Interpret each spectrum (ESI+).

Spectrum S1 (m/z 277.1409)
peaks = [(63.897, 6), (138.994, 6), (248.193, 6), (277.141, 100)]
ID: Best ion formula, uncertain: C14H22NaO4+. Another ion of the same compound would help confirm this. Retention time: 2.1 min.

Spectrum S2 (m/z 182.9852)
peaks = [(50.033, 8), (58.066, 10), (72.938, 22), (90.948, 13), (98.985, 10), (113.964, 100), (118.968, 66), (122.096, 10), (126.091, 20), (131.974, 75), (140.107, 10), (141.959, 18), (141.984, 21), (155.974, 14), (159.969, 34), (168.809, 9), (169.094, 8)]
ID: Reads as inorganic or metal-containing ion. Confidence 0.80. Retention time: 2.1 min.

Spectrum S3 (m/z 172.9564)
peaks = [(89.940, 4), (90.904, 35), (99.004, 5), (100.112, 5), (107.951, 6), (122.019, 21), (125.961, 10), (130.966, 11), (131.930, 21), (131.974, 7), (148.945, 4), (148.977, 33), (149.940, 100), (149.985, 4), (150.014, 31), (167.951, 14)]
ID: Reads as inorganic or metal-containing ion. Confidence 0.80. Retention time: 2.2 min.

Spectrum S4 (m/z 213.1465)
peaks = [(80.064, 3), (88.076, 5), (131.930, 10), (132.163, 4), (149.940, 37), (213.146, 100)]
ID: Reads as inorganic or metal-containing ion. A better scan would help confirm this. Confidence 0.78. Retention time: 2.2 min.

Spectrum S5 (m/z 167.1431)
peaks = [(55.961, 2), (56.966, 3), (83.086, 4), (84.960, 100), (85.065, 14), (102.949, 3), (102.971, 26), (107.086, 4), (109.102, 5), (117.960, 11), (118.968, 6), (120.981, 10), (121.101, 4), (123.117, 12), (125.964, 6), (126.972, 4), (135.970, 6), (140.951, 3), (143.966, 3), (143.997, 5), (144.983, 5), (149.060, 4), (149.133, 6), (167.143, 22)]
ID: Likely formula C11H18O ([M+H]+, ion C11H19O+). Some main peaks are unassigned, so the spectrum may be mixed. Retention time: 2.3 min.

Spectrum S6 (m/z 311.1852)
peaks = [(57.071, 17, "C4H9+"), (61.915, 4), (66.915, 4), (70.901, 4), (83.020, 5), (87.864, 5), (153.054, 6, "C8H9O3+ (C9H18O2 lost)"), (181.049, 6, "C9H9O4+ (C8H18O lost)"), (209.117, 100, "C12H17O3+ (C5H10O2 lost)"), (236.940, 6), (237.112, 88, "C13H17O4+ (C4H10O lost)"), (238.115, 6), (255.123, 10, "C13H19O5+ (C4H8 lost)"), (293.174, 8, "C17H25O4+ (H2O lost)"), (311.184, 9, "C17H27O5+ (precursor)")]
ID: Likely formula C17H26O5 ([M+H]+, ion C17H27O5+). Confidence 0.81. Retention time: 2.4 min.

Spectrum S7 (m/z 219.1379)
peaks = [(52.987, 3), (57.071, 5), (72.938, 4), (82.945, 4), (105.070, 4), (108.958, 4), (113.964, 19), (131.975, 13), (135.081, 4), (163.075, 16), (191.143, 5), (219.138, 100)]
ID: Best ion formula, uncertain: C14H19O2+. Retention time: 2.4 min.

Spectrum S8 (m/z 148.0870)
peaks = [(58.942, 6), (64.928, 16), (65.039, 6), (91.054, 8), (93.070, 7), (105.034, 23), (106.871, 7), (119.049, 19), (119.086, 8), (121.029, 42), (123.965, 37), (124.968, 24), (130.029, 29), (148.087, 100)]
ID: Best ion formula, uncertain: C8H10N3+. A better scan would help confirm this. Some main peaks are unassigned, so the spectrum may be mixed. Retention time: 2.5 min.

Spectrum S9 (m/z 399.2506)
peaks = [(55.055, 35, "C4H7+"), (57.071, 85, "C4H9+"), (59.050, 9, "C3H7O+"), (77.063, 2), (79.977, 2), (83.086, 42, "C6H11+"), (89.060, 2), (98.985, 22, "H4O4P+"), (101.097, 47, "C6H13O+"), (125.000, 8, "C2H6O4P+"), (143.010, 21, "C2H8O5P+"), (199.073, 100, "C6H16O5P+"), (200.078, 3), (212.251, 2), (299.162, 35, "C12H28O6P+ (C6H12O lost)"), (300.167, 3), (343.065, 2), (344.006, 2), (399.250, 5, "C18H40O7P+ (precursor)")]
ID: Tentatively Tri(butoxyethyl)phosphate, CCCCOCCOP(=O)(OCCOCCCC)OCCOCCCC (C18H39O7P, [M+H]+). Likely class: Organic phosphoric acids and derivatives. Confidence 0.57. Retention time: 2.6 min.
Structure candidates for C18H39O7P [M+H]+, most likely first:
- 0.57 Tri(butoxyethyl)phosphate, CCCCOCCOP(=O)(OCCOCCCC)OCCOCCCC
- 0.43 other

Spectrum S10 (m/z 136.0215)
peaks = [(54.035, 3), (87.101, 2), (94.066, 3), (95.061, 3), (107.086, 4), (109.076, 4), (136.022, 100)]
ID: Best ion formula, uncertain: C7H6NS+. A better scan would help confirm this. Retention time: 2.7 min.

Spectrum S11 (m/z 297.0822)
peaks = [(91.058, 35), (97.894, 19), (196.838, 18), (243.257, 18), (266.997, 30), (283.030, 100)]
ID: Reads as iron adduct ion (FeC10H25O4S+). Confidence 0.68. Retention time: 2.7 min.

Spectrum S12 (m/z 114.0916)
peaks = [(65.015, 1), (68.050, 1, "C4H6N+ (C2H6O lost)"), (69.009, 1), (69.071, 2, "C5H9+ (CH3NO lost)"), (70.066, 3, "C4H8N+ (C2H4O lost)"), (72.081, 5, "C4H10N+ (C2H2O lost)"), (73.047, 2), (86.061, 8, "C4H8NO+ (C2H4 lost)"), (86.072, 2), (91.058, 10), (96.081, 3, "C6H10N+ (H2O lost)"), (97.065, 1, "C6H9O+ (NH3 lost)"), (108.959, 1), (112.076, 1), (114.092, 100, "C6H12NO+ (precursor)")]
ID: Likely formula C6H11NO ([M+H]+, ion C6H12NO+). Confidence 0.82. Retention time: 2.7 min.

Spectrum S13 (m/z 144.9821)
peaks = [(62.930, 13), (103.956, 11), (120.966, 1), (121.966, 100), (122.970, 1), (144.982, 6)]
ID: Reads as inorganic or metal-containing ion. Confidence 0.80. Retention time: 3.3 min.

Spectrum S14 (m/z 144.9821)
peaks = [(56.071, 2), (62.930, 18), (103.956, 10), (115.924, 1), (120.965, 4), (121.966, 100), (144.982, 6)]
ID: Reads as inorganic or metal-containing ion. Confidence 0.80. Retention time: 3.8 min.

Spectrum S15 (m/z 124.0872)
peaks = [(71.093, 3), (83.061, 8, "C4H7N2+ (C2H3N lost)"), (84.045, 5), (124.087, 100, "C6H10N3+ (precursor)")]
ID: Ion formula C6H10N3+; adduct and structure open. A better scan would help confirm this. Confidence 0.98. Retention time: 5.0 min.

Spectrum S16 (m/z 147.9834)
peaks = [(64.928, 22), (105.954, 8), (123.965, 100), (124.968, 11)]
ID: Reads as inorganic or metal-containing ion. Confidence 0.80. Retention time: 5.7 min.

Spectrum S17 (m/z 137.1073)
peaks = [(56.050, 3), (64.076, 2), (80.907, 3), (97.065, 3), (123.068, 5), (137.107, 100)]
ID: Likely formula C8H12N2 ([M+H]+, ion C8H13N2+). Retention time: 5.7 min.

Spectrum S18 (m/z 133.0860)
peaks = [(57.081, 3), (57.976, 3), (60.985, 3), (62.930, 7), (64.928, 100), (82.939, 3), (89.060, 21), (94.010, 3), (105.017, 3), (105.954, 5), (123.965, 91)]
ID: Likely formula C6H12O3 ([M+H]+, ion C6H13O3+). Some main peaks are unassigned, so the spectrum may be mixed. Retention time: 5.7 min.

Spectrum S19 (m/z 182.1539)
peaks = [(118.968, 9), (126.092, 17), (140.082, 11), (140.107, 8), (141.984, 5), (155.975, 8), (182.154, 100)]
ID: Likely formula C11H19NO ([M+H]+, ion C11H20NO+). Retention time: 5.8 min.

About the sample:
Species named by the depositors: Rattus norvegicus
Acquired on: Q Exactive
Study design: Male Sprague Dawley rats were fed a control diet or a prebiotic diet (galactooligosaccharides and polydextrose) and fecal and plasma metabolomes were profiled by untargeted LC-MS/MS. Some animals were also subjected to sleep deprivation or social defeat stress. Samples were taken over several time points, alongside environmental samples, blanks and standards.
This injection: method: wash method
Dataset: ONR Primary - Stool and Plasma
